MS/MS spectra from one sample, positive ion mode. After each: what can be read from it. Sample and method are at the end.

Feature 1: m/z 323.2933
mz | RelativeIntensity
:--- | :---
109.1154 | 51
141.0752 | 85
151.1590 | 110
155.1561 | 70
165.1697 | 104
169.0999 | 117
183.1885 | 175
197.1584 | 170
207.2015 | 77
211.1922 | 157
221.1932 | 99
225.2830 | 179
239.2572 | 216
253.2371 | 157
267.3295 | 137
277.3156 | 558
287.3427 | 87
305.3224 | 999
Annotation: Ion formula C21H39O2+; adduct and structure open. A better scan would help confirm this. Some main peaks are unassigned, so the spectrum may be mixed. Eluted at 28.9 min.

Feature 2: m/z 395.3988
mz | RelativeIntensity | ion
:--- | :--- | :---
95.0851 | 26 | 
97.1006 | 18 | 
98.0962 | 66 | C6H12N+
99.0915 | 841 | C5H11N2+
109.1010 | 31 | 
111.1167 | 17 | 
112.0753 | 40 | C6H10NO+
123.1164 | 184 | C9H15+
124.1120 | 18 | 
140.1429 | 661 | C9H18N+
155.1538 | 124 | C9H19N2+
169.1330 | 33 | 
183.1487 | 30 | 
256.2629 | 31 | 
322.3095 | 59 | C21H40NO+ loss of C4H11N
336.1855 | 34 | 
377.3477 | 20 | 
395.3983 | 999 | precursor
Annotation: Best ion formula, uncertain: C25H51N2O+. Eluted at 27.1 min.

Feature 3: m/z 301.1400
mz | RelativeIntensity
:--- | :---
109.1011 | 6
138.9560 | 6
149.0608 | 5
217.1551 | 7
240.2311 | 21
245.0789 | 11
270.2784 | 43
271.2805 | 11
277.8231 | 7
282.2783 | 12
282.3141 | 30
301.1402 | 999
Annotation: Best ion formula, uncertain: C16H22NaO4+. The call may need more than this one scan. Eluted at 27.5 min.

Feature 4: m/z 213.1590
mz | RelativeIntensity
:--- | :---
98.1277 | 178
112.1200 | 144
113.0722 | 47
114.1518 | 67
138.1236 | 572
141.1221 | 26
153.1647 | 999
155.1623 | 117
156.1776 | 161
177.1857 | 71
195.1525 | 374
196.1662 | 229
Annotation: Best ion formula, uncertain: C11H21N2O2+. Some main peaks are unassigned, so the spectrum may be mixed. Eluted at 28.2 min.

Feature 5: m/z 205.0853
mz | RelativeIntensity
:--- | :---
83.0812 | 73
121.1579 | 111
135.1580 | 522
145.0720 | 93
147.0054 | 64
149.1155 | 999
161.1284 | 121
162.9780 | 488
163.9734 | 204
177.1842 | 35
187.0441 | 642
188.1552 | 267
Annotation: Ion formula C12H13O3+; adduct and structure open. A better scan would help confirm this. Some main peaks are unassigned, so the spectrum may be mixed. Eluted at 28.3 min.

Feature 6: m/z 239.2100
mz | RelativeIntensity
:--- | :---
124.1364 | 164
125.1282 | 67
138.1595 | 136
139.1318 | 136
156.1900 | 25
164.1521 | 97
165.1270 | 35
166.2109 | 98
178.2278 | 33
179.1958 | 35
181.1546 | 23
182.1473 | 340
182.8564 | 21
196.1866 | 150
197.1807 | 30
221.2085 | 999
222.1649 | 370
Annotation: Ion formula C14H27N2O+; adduct and structure open. A better scan would help confirm this. Some main peaks are unassigned, so the spectrum may be mixed. Eluted at 27.2 min.

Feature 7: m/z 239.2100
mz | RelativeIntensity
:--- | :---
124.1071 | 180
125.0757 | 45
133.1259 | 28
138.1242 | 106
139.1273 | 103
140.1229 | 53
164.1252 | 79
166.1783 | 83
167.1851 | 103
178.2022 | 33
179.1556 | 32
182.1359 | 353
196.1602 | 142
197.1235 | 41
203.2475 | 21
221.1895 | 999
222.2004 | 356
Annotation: Ion formula C14H27N2O+; adduct and structure open. A better scan would help confirm this. Some main peaks are unassigned, so the spectrum may be mixed. Eluted at 28.5 min.

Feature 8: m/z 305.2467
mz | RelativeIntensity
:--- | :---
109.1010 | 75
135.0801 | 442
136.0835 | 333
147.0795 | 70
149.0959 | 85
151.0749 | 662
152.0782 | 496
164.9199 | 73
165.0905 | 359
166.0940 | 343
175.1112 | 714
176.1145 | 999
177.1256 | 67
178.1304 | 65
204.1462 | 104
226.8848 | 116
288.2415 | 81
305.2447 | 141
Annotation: Ion formula C20H33O2+; adduct and structure open. Eluted at 27.0 min.

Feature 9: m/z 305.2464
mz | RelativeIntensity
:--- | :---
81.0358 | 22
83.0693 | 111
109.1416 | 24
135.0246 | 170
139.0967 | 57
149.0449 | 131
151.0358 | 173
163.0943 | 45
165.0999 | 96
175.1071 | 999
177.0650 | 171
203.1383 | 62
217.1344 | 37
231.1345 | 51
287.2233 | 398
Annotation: Ion formula C20H33O2+; adduct and structure open. A better scan would help confirm this. Some main peaks are unassigned, so the spectrum may be mixed. Eluted at 27.2 min.

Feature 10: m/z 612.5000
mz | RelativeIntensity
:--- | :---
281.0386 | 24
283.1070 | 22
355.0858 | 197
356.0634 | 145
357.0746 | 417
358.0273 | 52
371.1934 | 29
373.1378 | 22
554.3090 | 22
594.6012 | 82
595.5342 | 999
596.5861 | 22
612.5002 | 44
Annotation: Ion formula C32H70NO9+; adduct and structure open. A better scan would help confirm this. Some main peaks are unassigned, so the spectrum may be mixed. Eluted at 28.9 min.

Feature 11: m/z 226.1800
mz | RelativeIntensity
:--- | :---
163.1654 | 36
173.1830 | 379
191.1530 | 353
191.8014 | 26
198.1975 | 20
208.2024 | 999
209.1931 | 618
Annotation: Ion formula C13H24NO2+; adduct and structure open. A better scan would help confirm this. Some main peaks are unassigned, so the spectrum may be mixed. Eluted at 27.8 min.

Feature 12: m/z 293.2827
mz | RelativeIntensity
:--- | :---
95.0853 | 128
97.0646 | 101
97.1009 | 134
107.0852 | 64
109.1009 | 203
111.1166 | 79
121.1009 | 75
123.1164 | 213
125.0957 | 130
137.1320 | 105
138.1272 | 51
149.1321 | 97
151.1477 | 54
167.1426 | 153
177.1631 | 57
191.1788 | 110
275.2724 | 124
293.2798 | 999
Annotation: Precursor loses H2O to 275.2724. Fragments with one fitting formula: 151.1477 C11H19+, 149.1321 C11H17+, 137.1320 C10H17+, 125.0957 C8H13O+, 123.1164 C9H15+, 121.1009 C9H13+, 111.1166 C8H15+, 109.1009 C8H13+, 107.0852 C8H11+, 97.1009 C7H13+, 97.0646 C6H9O+, 95.0853 C7H11+. Eluted at 29.0 min.

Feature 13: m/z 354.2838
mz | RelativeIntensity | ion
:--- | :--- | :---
103.0752 | 999 | C5H11O2+
119.0701 | 53 | C5H11O3+
163.1326 | 64 | C8H19O3+
326.3411 | 226 | 
336.3602 | 31 | 
Annotation: Best ion formula, uncertain: C17H40NO6+. Class: Organooxygen compounds. Eluted at 27.3 min.
Ranked candidates for C17H36O6 [M+NH4]+: 0.30 CCCCOCCOCCOCOCCOCCOCCCC; 0.70 other

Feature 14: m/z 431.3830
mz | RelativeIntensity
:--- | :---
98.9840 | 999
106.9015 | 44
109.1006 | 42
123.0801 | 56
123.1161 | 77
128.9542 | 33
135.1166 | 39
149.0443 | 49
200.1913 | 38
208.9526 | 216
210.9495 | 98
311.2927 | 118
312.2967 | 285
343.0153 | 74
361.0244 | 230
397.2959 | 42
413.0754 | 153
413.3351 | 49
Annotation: Fragments with one fitting formula: 123.1161 C9H15+, 123.0801 C8H11O+. Eluted at 28.0 min.

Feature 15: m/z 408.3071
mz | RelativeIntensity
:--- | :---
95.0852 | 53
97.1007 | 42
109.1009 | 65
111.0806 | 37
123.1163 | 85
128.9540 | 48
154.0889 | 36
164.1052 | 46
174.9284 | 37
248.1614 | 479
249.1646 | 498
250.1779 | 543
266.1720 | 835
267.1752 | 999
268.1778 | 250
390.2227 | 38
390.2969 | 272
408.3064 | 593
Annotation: Precursor loses H2O to 390.2969. Fragments with one fitting formula: 123.1163 C9H15+, 109.1009 C8H13+, 95.0852 C7H11+. Eluted at 27.8 min.

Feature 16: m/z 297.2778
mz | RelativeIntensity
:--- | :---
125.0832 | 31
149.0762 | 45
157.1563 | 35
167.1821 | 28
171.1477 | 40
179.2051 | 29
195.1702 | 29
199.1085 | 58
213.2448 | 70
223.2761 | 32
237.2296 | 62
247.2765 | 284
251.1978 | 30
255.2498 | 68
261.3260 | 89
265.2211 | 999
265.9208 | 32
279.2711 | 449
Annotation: Ion formula C19H37O2+; adduct and structure open. A better scan would help confirm this. Some main peaks are unassigned, so the spectrum may be mixed. Eluted at 28.2 min.

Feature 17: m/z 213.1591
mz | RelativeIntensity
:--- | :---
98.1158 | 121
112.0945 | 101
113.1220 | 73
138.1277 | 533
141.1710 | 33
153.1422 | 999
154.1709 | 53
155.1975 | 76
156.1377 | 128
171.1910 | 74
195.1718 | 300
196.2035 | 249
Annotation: Best ion formula, uncertain: C11H21N2O2+. Some main peaks are unassigned, so the spectrum may be mixed. Eluted at 29.4 min.

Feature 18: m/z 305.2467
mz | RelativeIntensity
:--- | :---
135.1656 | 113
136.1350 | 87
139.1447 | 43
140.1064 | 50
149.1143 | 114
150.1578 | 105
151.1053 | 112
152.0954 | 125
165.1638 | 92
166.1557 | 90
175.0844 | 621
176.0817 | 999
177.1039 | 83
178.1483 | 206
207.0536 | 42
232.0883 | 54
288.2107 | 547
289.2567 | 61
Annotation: Ion formula C20H33O2+; adduct and structure open. A better scan would help confirm this. Eluted at 27.1 min.

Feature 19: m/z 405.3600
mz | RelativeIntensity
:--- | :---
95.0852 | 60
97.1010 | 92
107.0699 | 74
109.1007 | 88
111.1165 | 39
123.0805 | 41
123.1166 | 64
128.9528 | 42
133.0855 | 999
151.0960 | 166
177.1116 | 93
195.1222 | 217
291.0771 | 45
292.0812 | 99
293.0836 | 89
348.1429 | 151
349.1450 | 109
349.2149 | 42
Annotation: Fragments with one fitting formula: 133.0855 C6H13O3+, 123.1166 C9H15+, 109.1007 C8H13+, 107.0699 C4H11O3+, 97.1010 C7H13+, 95.0852 C7H11+. Commonly read as 133.0855 (polyethylene glycol unit), though other structures fit. Eluted at 28.5 min.

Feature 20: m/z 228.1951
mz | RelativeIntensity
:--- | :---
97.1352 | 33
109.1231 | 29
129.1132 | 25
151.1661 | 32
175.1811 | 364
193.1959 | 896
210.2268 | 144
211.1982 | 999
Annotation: Ion formula C13H26NO2+; adduct and structure open. A better scan would help confirm this. Some main peaks are unassigned, so the spectrum may be mixed. Eluted at 27.7 min.

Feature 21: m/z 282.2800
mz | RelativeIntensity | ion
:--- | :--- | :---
95.0854 | 47 | C7H11+
97.1010 | 50 | C7H13+
100.0755 | 23 | C5H10NO+
109.1010 | 37 | C8H13+
111.1166 | 38 | C8H15+
114.0913 | 33 | C6H12NO+
121.1010 | 25 | C9H13+
123.1164 | 22 | C9H15+
128.1067 | 34 | C7H14NO+
135.1164 | 35 | C10H15+
142.1224 | 21 | C8H16NO+
149.1321 | 27 | C11H17+
225.2059 | 23 | 
238.2523 | 269 | C16H32N+ loss of C2H4O
247.2413 | 75 | C18H31+ loss of H2O + NH3
254.2840 | 55 | C17H36N+ loss of CO
265.2517 | 64 | C18H33O+ loss of NH3
282.2785 | 999 | precursor
Annotation: Tentatively the lipid FA 18:1 amide (C18H35NO, [M+H]+). Eluted at 29.4 min.

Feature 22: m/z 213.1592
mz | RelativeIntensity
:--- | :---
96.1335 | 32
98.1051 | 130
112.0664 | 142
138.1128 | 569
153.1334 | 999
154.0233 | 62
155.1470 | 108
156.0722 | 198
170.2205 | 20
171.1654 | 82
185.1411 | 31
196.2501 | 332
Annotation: Ion formula C11H21N2O2+; adduct and structure open. A better scan would help confirm this. Some main peaks are unassigned, so the spectrum may be mixed. Eluted at 27.0 min.

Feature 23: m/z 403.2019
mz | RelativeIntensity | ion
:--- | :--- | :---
283.2622 | 24 | 
291.0775 | 246 | C15H16O4P+
347.1396 | 774 | C19H24O4P+ loss of C4H8
403.2021 | 999 | precursor
Annotation: Best ion formula, uncertain: C23H32O4P+. Eluted at 28.4 min.
Ranked candidates for C23H31O4P [M+H]+: 0.16 Cc1cc2c(c(C(C)(C)C)c1)OP(=O)(O)Oc1c(cc(C)cc1C(C)(C)C)C2; 0.84 other

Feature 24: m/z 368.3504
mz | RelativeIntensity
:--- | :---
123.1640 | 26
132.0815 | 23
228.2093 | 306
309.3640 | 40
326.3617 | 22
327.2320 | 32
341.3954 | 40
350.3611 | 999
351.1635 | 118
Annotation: Best ion formula, uncertain: C23H46NO2+. Some main peaks are unassigned, so the spectrum may be mixed. Eluted at 27.7 min.

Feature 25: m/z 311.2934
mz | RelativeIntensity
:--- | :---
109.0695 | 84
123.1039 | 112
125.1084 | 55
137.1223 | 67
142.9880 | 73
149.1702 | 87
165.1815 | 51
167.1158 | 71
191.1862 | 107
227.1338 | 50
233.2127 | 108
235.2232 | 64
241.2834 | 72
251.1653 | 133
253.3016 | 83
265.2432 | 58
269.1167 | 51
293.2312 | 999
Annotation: Best ion formula, uncertain: C20H39O2+. Some main peaks are unassigned, so the spectrum may be mixed. Eluted at 29.3 min.

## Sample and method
Organism: Homo sapiens
Instrument: LTQ Orbitrap Velos
This injection: time: 48 h; treatment: mock infection; method: lipidomics, positive mode, LTQ Orbitrap Velos, HSS T3 column; material: primary human airway epithelial cells; extract: MPLEx chloroform/methanol, organic phase
Data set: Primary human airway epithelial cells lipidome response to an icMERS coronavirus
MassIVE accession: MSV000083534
